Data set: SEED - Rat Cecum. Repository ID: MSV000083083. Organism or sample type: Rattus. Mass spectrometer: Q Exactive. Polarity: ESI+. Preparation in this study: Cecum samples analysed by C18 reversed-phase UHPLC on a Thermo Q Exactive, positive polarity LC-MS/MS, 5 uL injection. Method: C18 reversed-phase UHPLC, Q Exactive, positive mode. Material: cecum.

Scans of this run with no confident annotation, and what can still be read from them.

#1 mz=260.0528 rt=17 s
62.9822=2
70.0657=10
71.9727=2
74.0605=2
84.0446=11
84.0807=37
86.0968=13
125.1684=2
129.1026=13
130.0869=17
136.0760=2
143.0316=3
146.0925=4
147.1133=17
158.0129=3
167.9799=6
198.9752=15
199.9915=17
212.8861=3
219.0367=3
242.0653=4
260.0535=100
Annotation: Tentative composition C11H11NNaO5+. Another ion of the same compound would help confirm this.

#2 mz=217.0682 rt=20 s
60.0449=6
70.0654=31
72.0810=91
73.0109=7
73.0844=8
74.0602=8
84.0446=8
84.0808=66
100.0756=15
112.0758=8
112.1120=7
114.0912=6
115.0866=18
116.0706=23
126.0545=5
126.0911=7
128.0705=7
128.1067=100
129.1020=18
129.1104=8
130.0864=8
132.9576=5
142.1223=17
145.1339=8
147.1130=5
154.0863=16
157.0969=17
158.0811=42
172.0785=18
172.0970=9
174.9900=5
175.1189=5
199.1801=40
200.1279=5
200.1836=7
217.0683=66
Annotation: By mass alone: 112.0758 C6H10NO+, 84.0446 C4H6NO+, 74.0602 C3H8NO+, 70.0654 C4H8N+. Formula: undetermined. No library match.

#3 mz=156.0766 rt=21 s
56.9652=5
70.0654=2
72.0811=3
72.9373=4
74.0966=3
82.0653=2
83.0603=2
84.0445=3
90.9476=2
93.0445=3
95.0602=25 C5H7N2+ loss of CH3NO2
96.0636=1
97.0285=2
109.0758=2
110.0712=100 C5H8N3+ histidine immonium
110.9755=1
111.0745=3
113.9633=4
115.9636=1
128.9858=4
130.0626=2
132.9582=10
137.0708=29
138.0552=5
138.0741=3
146.9965=3
150.9684=6
156.0769=15 C6H10N3O2+ precursor
Annotation: Likely histidine, NC(Cc1c[nH]cn1)C(=O)O (C6H9N3O2, [M+H]+). Class: Carboxylic acids and derivatives. Estimated probability 0.81.
Chance of each structure for C6H9N3O2 [M+H]+: histidine, NC(Cc1c[nH]cn1)C(=O)O, p=0.81 | other, p=0.19

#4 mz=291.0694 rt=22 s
84.0808=4 C5H10N+
128.0704=3
159.0276=100 C5H4N4NaO+
160.0309=2
174.0384=23 C4H6N4O4+•
175.0015=38
175.0411=3
199.0578=3
291.0694=6 C10H12N4NaO5+ precursor
Annotation: Likely Inosine, O=c1nc[nH]c2c1ncn2C1OC(CO)C(O)C1O (C10H12N4O5, [M+Na]+). Class: Purine nucleosides. Estimated probability 0.81.
Chance of each structure for C10H12N4O5 [M+Na]+: Inosine, O=c1nc[nH]c2c1ncn2C1OC(CO)C(O)C1O, p=0.81 | other, p=0.19

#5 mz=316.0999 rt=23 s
70.0654=16 C4H8N+
72.0810=2 C4H10N+
84.0807=12 C5H10N+
86.0964=9 C5H12N+
113.0208=3 C3H6NaO3+
129.1024=9
143.0311=5 C4H8NaO4+
148.0363=3 C6H7NNaO2+
159.0278=15 C6H7O5+
169.1336=4
196.0939=9 C8H15NNaO3+
204.0175=4
208.0577=3 C8H11NNaO4+
226.0680=28 C8H13NNaO5+ loss of C3H6O3
244.0777=19
270.1125=2
298.0882=5
316.1007=100 C11H19NNaO8+ precursor
Annotation: [M+Na]+ of C11H19NO8; best candidate, uncertain: N-Acetylmuramic Acid, CC(=O)NC1C(O)OC(CO)C(O)C1OC(C)C(=O)O. Class: Organooxygen compounds. Estimated probability 0.67.
Chance of each structure for C11H19NO8 [M+Na]+: N-Acetylmuramic Acid, CC(=O)NC1C(O)OC(CO)C(O)C1OC(C)C(=O)O, p=0.75 | other, p=0.25

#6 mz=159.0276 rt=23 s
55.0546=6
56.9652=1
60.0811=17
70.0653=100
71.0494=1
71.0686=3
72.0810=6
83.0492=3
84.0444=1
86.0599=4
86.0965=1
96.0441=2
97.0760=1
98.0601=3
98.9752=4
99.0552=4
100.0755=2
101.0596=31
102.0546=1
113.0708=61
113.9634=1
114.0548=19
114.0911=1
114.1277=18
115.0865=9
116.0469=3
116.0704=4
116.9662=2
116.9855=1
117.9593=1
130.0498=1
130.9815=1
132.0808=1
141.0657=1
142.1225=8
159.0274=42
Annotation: Tentative composition C5H4N4NaO+. Possibly formed in the source. Some main peaks are unassigned, so the spectrum may be mixed.

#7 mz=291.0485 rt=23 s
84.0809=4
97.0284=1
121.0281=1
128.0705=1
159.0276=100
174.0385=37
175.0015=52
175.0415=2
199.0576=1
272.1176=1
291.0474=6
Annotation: Formula candidates: C8H12N4O6P+ (score 0.41, explains 89%). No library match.

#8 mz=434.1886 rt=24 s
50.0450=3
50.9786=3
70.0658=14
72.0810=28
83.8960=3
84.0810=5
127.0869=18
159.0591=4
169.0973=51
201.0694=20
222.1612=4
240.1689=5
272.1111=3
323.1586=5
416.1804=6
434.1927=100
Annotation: By mass alone: 169.0973 C8H13N2O2+, 127.0869 C6H11N2O+, 84.0810 C5H10N+, 72.0810 C4H10N+. Formula: undetermined. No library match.

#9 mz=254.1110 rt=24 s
70.0651=6 C4H8N+
84.0809=6 C5H10N+
88.0937=3
110.0709=3 C5H8N3+
116.0015=3
118.0652=14 C8H8N+
119.9328=4
120.0810=4 C8H10N+
137.0459=16
153.0649=3 C7H9N2O2+
155.0426=7 C4H8N2NaO3+ loss of C5H9NO
161.0712=7 C9H9N2O+ loss of H8NNaO3
166.0948=41 C6H13N3NaO+ loss of C3H4O3
167.0799=4 C6H12N2NaO2+ loss of C3H5NO2
173.0425=5
195.1127=6
207.0757=6
208.0601=45
211.1040=4
237.0847=28 C9H14N2NaO4+ loss of NH3
254.1107=100 C9H17N3NaO4+ precursor
Annotation: Tentative composition C9H17N3NaO4+. Another ion of the same compound would help confirm this. Estimated probability 0.56.

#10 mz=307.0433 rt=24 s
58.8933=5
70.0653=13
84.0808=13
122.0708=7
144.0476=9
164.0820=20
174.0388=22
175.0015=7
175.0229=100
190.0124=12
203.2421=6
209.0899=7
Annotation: By mass alone: 122.0708 C6H8N3+, 84.0808 C5H10N+, 70.0653 C4H8N+. Formula candidates: C8H12N4O7P+ (score 0.41, explains 67%). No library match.

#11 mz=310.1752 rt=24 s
70.0653=100 C4H8N+
84.0809=19 C5H10N+
98.0601=16 C5H8NO+
116.0705=18 C5H10NO2+
126.0550=20 C6H8NO2+
136.0762=6 C8H10NO+
195.1120=8 C10H15N2O2+
213.1232=93 C10H17N2O3+ loss of C5H7NO
222.1210=15
293.1505=5
310.1757=33 C15H24N3O4+ precursor
Annotation: Likely Pro-Pro-Pro, O=C(O)C1CCCN1C(=O)C1CCCN1C(=O)C1CCCN1 or a close isomer (C15H23N3O4, [M+H]+). Class: Polypeptides. Estimated probability 0.78.
Chance of each structure for C15H23N3O4 [M+H]+: Pro-Pro-Pro, O=C(O)C1CCCN1C(=O)C1CCCN1C(=O)C1CCCN1, p=0.78 | other, p=0.22

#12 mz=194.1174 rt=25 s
58.0655=18 C3H8N+
84.0807=2
107.0492=2
124.0867=3
125.0710=3
135.0439=58 C8H7O2+ loss of C3H9N
136.0767=3
149.1075=1
153.0409=7
166.0728=3
167.0560=2
170.9145=2
188.9240=5
194.1176=100 C11H16NO2+ precursor
Annotation: Ion C11H16NO2+, likely [M+H]+ of C11H15NO2; structure open. A better scan would help confirm this. Estimated probability 0.87.
Chance of each structure for C11H15NO2 [M+H]+: 1,3-Benzodioxolylbutanamine, CCC(N)Cc1ccc2c(c1)OCO2, p=0.10 | other, p=0.90

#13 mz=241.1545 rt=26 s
72.0811=4 C4H10N+
74.0398=2
84.0448=7 C4H6NO+
84.0811=5 C5H10N+
109.0760=24 C6H9N2+
126.1029=12
129.1024=6 C6H13N2O+
153.0671=4
170.0928=18
181.0472=3
224.0914=6
241.1532=100 C12H21N2O3+ precursor
Annotation: Tentative composition C12H21N2O3+. A better scan would help confirm this. Estimated probability 0.77.

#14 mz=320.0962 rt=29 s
70.0650=5 C4H8N+
84.0811=8 C5H10N+
86.0966=6 C5H12N+
127.1090=5
129.1016=5 C6H13N2O+
130.0864=7 C6H12NO2+
147.1130=9
174.0385=100 C5H5N5NaO+
175.0018=6
178.8741=6
188.0547=34 C6H7N5NaO+
200.8239=5
261.1237=28
320.0968=32 C11H15N5NaO5+ precursor
Annotation: Tentatively 2-O-Methylguanosine, COC1C(O)C(CO)OC1n1cnc2c(=O)[nH]c(N)nc21 or a related isomer (C11H15N5O5, [M+Na]+). Estimated probability 0.58.
Chance of each structure for C11H15N5O5 [M+Na]+: 2-O-Methylguanosine, COC1C(O)C(CO)OC1n1cnc2c(=O)[nH]c(N)nc21, p=0.24 | CC1(O)C(O)C(CO)OC1n1cnc2c(=O)[nH]c(N)nc21, p=0.11 | 3'-O-Methylguanosine, COC1C(CO)OC(n2cnc3c(=O)nc(N)[nH]c32)C1O, p=0.08 | other, p=0.57

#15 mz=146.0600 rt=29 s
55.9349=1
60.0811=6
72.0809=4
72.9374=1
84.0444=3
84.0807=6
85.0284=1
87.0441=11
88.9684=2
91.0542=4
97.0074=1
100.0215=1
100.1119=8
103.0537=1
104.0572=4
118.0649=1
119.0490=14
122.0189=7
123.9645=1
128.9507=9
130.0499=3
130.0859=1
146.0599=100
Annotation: Tentative composition C9H8NO+. A better scan would help confirm this.

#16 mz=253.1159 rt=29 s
55.0547=5 C4H7+
84.0808=7 C5H10N+
104.9375=5
110.0711=9
137.0461=12 C7H7NO2+•
165.0997=35 C7H14N2NaO+ loss of C3H4O3
167.0796=7 C6H12N2NaO2+ loss of C4H6O2
201.8127=6
206.1174=7
236.0286=23
253.1156=100 C10H18N2NaO4+ precursor
Annotation: Composition C10H18N2NaO4+; not identified further. A better scan would help confirm this. Estimated probability 0.94.
